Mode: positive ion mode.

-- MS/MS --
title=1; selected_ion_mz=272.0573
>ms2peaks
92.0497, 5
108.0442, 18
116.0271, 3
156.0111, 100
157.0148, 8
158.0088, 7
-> Low-mass fragments fit 108.0442 C6H6NO+, 92.0497 C6H6N+. Observed at 2.2 min.

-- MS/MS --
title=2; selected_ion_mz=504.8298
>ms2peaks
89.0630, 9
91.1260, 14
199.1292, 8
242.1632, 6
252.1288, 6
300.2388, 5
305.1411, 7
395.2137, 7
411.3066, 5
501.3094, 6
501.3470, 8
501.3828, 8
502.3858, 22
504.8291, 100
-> Unassigned. Observed at 6.8 min.

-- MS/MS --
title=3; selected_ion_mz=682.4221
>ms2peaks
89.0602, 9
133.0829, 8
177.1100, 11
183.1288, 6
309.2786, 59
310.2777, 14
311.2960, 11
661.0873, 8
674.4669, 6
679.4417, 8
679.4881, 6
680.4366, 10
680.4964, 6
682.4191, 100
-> Low-mass fragments fit 89.0602 C4H9O2+. Observed at 7.4 min.

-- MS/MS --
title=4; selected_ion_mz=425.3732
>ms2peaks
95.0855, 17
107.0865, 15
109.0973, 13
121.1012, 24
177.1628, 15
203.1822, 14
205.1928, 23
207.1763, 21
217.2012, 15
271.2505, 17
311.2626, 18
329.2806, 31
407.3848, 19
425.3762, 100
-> Low-mass fragments fit 121.1012 C9H13+, 95.0855 C7H11+. Observed at 8.1 min.
